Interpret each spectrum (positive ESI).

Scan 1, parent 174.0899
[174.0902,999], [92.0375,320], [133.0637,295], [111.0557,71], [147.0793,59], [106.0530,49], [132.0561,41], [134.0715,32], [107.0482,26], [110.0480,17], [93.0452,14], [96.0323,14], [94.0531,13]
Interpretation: Precursor loses HCN to 147.0793. Small ions: 134.0715 C7H8N3+, 132.0561 C7H6N3+. No confident formula. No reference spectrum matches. Retention 11.9 min.

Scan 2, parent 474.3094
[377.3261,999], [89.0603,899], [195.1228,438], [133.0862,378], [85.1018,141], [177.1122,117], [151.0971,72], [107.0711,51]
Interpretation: Ion formula C21H48NO8S+; adduct and structure open. Estimated probability 0.98. Retention 12.0 min.

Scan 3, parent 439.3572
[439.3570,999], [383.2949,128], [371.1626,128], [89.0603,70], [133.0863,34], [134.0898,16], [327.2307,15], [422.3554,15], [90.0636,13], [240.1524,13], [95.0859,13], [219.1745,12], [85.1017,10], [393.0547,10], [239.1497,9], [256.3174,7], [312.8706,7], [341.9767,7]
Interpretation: Tentatively Cornusalterin L, CC(C)=CC1CC(C2CCC3(C)C4=CCC5C(C)(C)C(=O)CCC5(C)C4CCC23C)CO1 (C30H46O2, [M+H]+). Estimated probability 0.58. Retention 12.0 min.
Ranked candidates for C30H46O2 [M+H]+: Cornusalterin L, CC(C)=CC1CC(C2CCC3(C)C4=CCC5C(C)(C)C(=O)CCC5(C)C4CCC23C)CO1 (0.58); something else (0.42)

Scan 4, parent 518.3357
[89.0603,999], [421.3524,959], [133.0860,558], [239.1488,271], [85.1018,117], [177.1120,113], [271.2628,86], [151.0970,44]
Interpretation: [M+NH4]+ of C23H48O9S; probably CCCCCCCCCCCCCOCCOCCOCCOCCOCCOS(=O)(=O)O or a near isomer. Likely class: Organic sulfuric acids and derivatives. Estimated probability 0.70. Retention 12.0 min.
Ranked candidates for C23H48O9S [M+NH4]+: CCCCCCCCCCCCCOCCOCCOCCOCCOCCOS(=O)(=O)O (0.70); something else (0.30)

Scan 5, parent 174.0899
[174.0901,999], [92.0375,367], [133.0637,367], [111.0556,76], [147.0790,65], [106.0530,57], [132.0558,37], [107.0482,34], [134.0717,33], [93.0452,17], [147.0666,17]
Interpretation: Precursor loses HCN to 147.0790. Small ions: 134.0717 C7H8N3+, 132.0558 C7H6N3+. No confident formula. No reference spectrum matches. Retention 12.0 min.

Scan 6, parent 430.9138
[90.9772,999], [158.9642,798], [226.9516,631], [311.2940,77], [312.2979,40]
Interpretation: Probably not a sample metabolite as such: salt cluster ion, C6H6O12Na7+. Estimated probability 0.84. Retention 12.1 min.

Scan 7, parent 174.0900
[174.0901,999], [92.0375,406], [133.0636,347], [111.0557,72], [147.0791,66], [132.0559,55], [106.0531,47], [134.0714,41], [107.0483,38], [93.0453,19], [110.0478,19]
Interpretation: Precursor loses HCN to 147.0791. Small ions: 134.0714 C7H8N3+, 132.0559 C7H6N3+. No confident formula. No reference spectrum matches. Retention 12.1 min.

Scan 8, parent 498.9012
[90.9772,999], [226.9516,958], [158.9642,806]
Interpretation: Probably not a sample metabolite as such: salt cluster ion, C7H3O10F6Na6+. Estimated probability 0.96. Retention 12.1 min.

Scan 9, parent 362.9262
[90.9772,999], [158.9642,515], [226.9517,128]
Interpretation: Probably not a sample metabolite as such: salt cluster ion, C5H5O10Na6+. Estimated probability 0.94. Retention 12.2 min.

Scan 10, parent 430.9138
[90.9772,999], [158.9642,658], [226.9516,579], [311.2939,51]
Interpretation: Probably not a sample metabolite as such: salt cluster ion, C6H6O12Na7+. Estimated probability 0.84. Retention 12.2 min.

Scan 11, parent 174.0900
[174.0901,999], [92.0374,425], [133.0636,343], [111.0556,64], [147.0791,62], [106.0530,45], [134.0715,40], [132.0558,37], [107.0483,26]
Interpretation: Precursor loses HCN to 147.0791. Small ions: 134.0715 C7H8N3+, 132.0558 C7H6N3+. No confident formula. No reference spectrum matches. Retention 12.2 min.

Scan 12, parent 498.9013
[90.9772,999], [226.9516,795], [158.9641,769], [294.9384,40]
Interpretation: Probably not a sample metabolite as such: salt cluster ion, C7H3O10F6Na6+. Estimated probability 0.96. Retention 12.2 min.

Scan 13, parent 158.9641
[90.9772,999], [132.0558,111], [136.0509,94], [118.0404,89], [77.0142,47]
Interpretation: No confident formula. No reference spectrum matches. Retention 12.3 min.

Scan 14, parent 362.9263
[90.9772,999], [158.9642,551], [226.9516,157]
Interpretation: Probably not a sample metabolite as such: salt cluster ion, C5H5O10Na6+. Estimated probability 0.94. Retention 12.3 min.

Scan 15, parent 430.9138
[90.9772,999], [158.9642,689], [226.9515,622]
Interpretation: Probably not a sample metabolite as such: salt cluster ion, C6H6O12Na7+. Estimated probability 0.84. Retention 12.3 min.

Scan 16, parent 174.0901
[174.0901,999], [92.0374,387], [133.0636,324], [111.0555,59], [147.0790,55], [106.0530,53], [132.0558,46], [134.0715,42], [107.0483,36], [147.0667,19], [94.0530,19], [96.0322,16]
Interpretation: Precursor loses HCN to 147.0790. Small ions: 147.0667 C7H7N4+, 134.0715 C7H8N3+, 132.0558 C7H6N3+. No confident formula. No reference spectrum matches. Retention 12.3 min.

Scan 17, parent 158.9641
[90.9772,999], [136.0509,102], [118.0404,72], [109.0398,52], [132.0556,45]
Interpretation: No confident formula. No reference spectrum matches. Retention 12.4 min.

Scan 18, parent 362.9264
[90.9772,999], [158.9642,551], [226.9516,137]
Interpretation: Probably not a sample metabolite as such: salt cluster ion, C5H5O10Na6+. Estimated probability 0.94. Retention 12.4 min.

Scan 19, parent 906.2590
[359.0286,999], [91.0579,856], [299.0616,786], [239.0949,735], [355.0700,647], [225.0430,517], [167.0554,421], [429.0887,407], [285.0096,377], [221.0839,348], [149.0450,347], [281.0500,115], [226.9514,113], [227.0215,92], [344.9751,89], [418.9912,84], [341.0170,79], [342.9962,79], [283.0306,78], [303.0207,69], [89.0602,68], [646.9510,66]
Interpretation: Small ions: 149.0450 C5H9O5+, 89.0602 C4H9O2+. No confident formula. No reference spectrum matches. Retention 12.4 min.

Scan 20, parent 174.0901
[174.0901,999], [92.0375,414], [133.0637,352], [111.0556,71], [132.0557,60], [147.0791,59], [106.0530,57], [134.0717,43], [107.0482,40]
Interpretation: Precursor loses HCN to 147.0791. Small ions: 134.0717 C7H8N3+, 132.0557 C7H6N3+. No confident formula. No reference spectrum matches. Retention 12.4 min.

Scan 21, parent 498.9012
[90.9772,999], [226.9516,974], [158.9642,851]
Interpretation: Probably not a sample metabolite as such: salt cluster ion, C7H3O10F6Na6+. Estimated probability 0.96. Retention 12.4 min.

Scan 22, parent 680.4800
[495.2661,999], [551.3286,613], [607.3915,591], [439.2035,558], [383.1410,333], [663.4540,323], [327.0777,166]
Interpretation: Likely Tris(2,4-di-tert-butylphenyl)phosphate, CC(C)(C)c1ccc(OP(=O)(Oc2ccc(C(C)(C)C)cc2C(C)(C)C)Oc2ccc(C(C)(C)C)cc2C(C)(C)C)c(C(C)(C)C)c1 (C42H63O4P, [M+NH4]+). Estimated probability 0.84. Retention 12.5 min.
Ranked candidates for C42H63O4P [M+NH4]+: Tris(2,4-di-tert-butylphenyl)phosphate, CC(C)(C)c1ccc(OP(=O)(Oc2ccc(C(C)(C)C)cc2C(C)(C)C)Oc2ccc(C(C)(C)C)cc2C(C)(C)C)c(C(C)(C)C)c1 (0.84); something else (0.16)

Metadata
Source given for the study: environmental samples
MS platform: Q Exactive
Preparation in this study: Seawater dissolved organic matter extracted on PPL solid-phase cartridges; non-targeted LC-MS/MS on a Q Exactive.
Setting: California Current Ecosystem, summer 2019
Extract: PPL solid-phase extraction
Material: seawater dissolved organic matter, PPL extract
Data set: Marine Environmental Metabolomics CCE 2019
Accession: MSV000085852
